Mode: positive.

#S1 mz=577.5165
[135.0990,0.096]|[149.0672,0.069]|[165.1201,0.076]|[239.2795,0.374]|[247.2676,0.223]|[265.2533,0.875] "C18H33O+"|[313.3106,0.271] "C20H41O2+"|[321.3279,0.140]|[503.5165,0.092] "C35H67O+ loss of C2H2O3"|[577.5211,1.000] "C37H69O4+ (precursor)"
Identity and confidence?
Ion formula probably C37H69O4+. Elutes at 1692 s.

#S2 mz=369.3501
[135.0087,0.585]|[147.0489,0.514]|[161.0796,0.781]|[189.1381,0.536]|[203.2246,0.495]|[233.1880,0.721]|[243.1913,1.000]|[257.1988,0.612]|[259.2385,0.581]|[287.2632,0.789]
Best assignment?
Ion formula probably C27H45+. A better scan would help confirm this. Much of the strong signal is not assigned to this ion. Elutes at 1675 s.

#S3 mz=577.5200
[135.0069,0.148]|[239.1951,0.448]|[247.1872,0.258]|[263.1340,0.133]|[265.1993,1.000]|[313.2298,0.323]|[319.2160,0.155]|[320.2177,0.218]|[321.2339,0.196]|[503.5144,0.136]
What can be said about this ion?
Ion formula C37H69O4+; adduct and structure open. A better scan would help confirm this. Much of the strong signal is not assigned to this ion. Elutes at 1665 s.

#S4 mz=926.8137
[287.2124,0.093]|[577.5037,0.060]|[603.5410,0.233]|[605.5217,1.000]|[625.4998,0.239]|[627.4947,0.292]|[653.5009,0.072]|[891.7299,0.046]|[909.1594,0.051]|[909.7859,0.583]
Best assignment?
Ion formula C59H108NO6+; adduct and structure open. A better scan would help confirm this. Much of the strong signal is not assigned to this ion. Elutes at 1677 s.

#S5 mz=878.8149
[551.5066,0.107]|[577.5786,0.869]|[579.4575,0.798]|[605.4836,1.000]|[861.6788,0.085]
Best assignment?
Ion formula probably C55H108NO6+. Much of the strong signal is not assigned to this ion. Elutes at 1710 s.

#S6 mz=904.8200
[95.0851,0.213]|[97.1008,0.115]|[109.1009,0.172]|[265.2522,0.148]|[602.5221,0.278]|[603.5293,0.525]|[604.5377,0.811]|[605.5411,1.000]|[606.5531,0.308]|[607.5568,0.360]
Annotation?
Ion formula C57H108NO6+; adduct and structure open. What was isolated is the M+2 isotope of that ion. Elutes at 1692 s.

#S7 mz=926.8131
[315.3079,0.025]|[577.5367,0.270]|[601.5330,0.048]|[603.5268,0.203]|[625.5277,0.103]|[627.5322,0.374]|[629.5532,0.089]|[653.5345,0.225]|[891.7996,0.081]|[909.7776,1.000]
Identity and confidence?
Ion formula C59H108NO6+; adduct and structure open. Elutes at 1669 s.

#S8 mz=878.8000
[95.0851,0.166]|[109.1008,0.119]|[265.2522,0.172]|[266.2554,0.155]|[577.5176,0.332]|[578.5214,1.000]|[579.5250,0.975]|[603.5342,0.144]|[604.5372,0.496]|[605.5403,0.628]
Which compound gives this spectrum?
By mass alone: 109.1008 C8H13+, 95.0851 C7H11+. Elutes at 1687 s.

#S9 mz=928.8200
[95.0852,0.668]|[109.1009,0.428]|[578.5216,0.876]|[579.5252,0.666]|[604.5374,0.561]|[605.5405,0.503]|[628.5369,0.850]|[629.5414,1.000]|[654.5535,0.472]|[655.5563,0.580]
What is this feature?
Ion formula C59H108NO6+; adduct and structure open. What was isolated is the M+2 isotope of that ion. Elutes at 1671 s.

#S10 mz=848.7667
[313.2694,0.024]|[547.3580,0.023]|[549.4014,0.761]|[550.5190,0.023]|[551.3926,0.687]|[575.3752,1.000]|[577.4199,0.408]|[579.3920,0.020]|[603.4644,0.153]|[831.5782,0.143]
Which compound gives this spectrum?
Ion formula probably C53H102NO6+. Much of the strong signal is not assigned to this ion. Elutes at 1673 s.

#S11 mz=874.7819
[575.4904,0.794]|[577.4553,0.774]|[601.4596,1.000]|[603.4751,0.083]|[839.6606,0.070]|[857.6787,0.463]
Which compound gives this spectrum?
Ion formula probably C55H104NO6+. A better scan would help confirm this. Much of the strong signal is not assigned to this ion. Elutes at 1663 s.

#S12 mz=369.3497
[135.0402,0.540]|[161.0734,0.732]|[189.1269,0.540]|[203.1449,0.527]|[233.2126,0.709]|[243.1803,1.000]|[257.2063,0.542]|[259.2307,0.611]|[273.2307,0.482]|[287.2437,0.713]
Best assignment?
Ion formula C27H45+; adduct and structure open. A better scan would help confirm this. Much of the strong signal is not assigned to this ion. Elutes at 1694 s.

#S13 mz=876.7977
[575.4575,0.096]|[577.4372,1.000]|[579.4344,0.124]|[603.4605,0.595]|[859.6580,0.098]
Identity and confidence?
Ion formula C55H106NO6+; adduct and structure open. A better scan would help confirm this. Much of the strong signal is not assigned to this ion. Elutes at 1694 s.

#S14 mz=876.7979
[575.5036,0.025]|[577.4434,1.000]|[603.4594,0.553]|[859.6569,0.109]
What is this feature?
Ion formula C55H106NO6+; adduct and structure open. A better scan would help confirm this. Much of the strong signal is not assigned to this ion. Elutes at 1685 s.

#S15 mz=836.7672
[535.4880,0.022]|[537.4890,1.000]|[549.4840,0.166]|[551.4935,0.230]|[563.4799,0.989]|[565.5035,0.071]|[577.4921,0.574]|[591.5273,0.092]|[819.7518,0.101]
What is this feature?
Ion formula probably C52H102NO6+. Elutes at 1669 s.

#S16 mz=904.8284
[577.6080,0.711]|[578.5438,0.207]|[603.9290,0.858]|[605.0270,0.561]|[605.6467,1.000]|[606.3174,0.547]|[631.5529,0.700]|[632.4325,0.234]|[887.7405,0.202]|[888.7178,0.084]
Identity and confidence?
Ion formula probably C57H110NO6+. Elutes at 1709 s.

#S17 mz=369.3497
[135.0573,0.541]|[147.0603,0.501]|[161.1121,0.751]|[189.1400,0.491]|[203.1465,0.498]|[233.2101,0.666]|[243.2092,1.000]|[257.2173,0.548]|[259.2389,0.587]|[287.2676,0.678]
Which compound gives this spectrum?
Ion formula probably C27H45+. A better scan would help confirm this. Much of the strong signal is not assigned to this ion. Elutes at 1667 s.

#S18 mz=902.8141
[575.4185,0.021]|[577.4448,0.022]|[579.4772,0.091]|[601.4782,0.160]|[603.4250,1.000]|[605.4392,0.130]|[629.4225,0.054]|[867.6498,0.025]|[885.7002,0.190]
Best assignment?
Ion formula probably C57H108NO6+. A better scan would help confirm this. Much of the strong signal is not assigned to this ion. Elutes at 1706 s.

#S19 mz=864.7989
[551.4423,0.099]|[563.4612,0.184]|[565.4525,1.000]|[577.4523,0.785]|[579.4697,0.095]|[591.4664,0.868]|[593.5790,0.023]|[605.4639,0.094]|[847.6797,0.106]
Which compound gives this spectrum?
Ion formula probably C54H106NO6+. A better scan would help confirm this. Much of the strong signal is not assigned to this ion. Elutes at 1705 s.

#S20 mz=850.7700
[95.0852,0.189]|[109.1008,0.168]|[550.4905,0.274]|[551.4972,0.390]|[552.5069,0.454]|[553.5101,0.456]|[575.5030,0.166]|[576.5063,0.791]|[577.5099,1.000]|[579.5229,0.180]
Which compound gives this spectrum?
Ion formula probably C53H102NO6+. What was isolated is the M+2 isotope of that ion. Elutes at 1663 s.

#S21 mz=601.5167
[95.0853,0.338] "C7H11+"|[97.1010,0.111] "C7H13+"|[109.1010,0.238] "C8H13+"|[121.1011,0.178] "C9H13+"|[123.1168,0.136] "C9H15+"|[135.1169,0.177] "C10H15+"|[149.1325,0.103] "C11H17+"|[263.2371,0.171] "C18H31O+"|[265.2526,0.126] "C18H33O+"|[601.5193,1.000] "C39H69O4+ (precursor)"
What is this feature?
Ion formula probably C39H69O4+. Elutes at 1657 s.

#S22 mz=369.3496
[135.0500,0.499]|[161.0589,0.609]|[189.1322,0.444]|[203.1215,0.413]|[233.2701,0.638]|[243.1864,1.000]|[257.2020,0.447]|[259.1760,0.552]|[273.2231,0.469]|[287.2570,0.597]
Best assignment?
Ion formula C27H45+; adduct and structure open. A better scan would help confirm this. Much of the strong signal is not assigned to this ion. Elutes at 1686 s.

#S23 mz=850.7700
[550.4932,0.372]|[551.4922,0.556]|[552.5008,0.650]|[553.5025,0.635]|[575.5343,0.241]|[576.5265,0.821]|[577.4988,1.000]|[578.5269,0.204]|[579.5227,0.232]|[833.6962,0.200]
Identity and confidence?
Ion formula probably C53H102NO6+. What was isolated is the M+2 isotope of that ion. Elutes at 1663 s.

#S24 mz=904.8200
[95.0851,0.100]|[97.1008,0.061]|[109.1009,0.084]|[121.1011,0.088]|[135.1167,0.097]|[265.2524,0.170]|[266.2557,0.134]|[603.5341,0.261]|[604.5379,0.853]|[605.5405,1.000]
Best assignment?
Ion formula C57H108NO6+; adduct and structure open. What was isolated is the M+2 isotope of that ion. Elutes at 1681 s.

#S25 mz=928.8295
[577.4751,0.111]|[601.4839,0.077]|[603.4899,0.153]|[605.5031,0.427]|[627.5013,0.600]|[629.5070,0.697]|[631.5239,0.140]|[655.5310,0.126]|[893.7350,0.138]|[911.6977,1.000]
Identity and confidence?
Ion formula probably C59H110NO6+. Much of the strong signal is not assigned to this ion. Elutes at 1696 s.

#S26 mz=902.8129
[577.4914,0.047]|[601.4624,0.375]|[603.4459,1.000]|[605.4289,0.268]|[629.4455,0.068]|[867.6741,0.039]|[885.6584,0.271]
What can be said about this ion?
Ion formula C57H108NO6+; adduct and structure open. A better scan would help confirm this. Much of the strong signal is not assigned to this ion. Elutes at 1692 s.

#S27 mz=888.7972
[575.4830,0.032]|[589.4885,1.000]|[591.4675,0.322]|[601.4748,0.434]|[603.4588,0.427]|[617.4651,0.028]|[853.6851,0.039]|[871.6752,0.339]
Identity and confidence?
Ion formula probably C56H106NO6+. Elutes at 1667 s.

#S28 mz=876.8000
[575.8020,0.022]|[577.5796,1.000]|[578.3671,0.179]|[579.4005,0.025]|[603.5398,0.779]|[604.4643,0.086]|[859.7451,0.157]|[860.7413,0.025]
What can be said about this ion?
Ion formula probably C55H106NO6+. Elutes at 1678 s.

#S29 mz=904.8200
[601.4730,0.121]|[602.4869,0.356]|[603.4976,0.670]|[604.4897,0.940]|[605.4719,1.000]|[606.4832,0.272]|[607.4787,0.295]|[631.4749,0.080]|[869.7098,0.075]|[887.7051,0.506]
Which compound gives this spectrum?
Ion formula probably C57H108NO6+. Likely class: Glycerolipids. What was isolated is the M+2 isotope of that ion. Elutes at 1692 s.

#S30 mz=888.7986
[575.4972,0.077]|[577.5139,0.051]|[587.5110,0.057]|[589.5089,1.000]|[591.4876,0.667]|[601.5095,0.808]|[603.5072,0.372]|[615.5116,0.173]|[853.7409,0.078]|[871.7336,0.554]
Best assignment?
Ion formula probably C56H106NO6+. A better scan would help confirm this. Elutes at 1675 s.

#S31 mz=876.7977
[575.4993,0.039]|[577.4822,1.000] "C36H65O5+"|[579.4545,0.048]|[602.6863,0.025]|[603.5154,0.539]|[859.6849,0.105]
Best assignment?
Ion formula probably C55H106NO6+. Elutes at 1704 s.

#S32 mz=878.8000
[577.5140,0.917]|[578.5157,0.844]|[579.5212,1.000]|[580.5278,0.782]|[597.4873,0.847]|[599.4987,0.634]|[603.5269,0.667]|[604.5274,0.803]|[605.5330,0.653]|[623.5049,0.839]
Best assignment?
No confident match or formula. Elutes at 1661 s.

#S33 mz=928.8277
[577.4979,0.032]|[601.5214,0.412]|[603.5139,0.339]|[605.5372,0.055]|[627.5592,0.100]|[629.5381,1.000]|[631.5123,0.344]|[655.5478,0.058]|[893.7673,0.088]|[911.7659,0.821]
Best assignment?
Ion formula C59H110NO6+; adduct and structure open. Elutes at 1688 s.

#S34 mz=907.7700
[603.5273,0.139]|[605.4983,0.080]|[606.5288,0.067]|[607.5271,0.056]|[623.5140,0.355]|[624.8484,0.061]|[625.5165,1.000]|[626.5123,0.066]|[627.4942,0.228] "C38H68NaO5+"|[651.4966,0.068] "C40H68NaO5+"
Which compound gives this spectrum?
Ion formula probably C57H104NaO6+. Elutes at 1690 s.

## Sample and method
Sample origin: Homo sapiens
Acquired on: LTQ Velos ETD
Study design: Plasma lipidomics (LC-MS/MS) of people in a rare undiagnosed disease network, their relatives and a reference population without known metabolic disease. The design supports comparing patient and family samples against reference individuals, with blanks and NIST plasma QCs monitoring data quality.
Method: LC-MS/MS lipidomics positive mode
Clinical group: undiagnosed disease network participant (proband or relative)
Material: blood plasma
Data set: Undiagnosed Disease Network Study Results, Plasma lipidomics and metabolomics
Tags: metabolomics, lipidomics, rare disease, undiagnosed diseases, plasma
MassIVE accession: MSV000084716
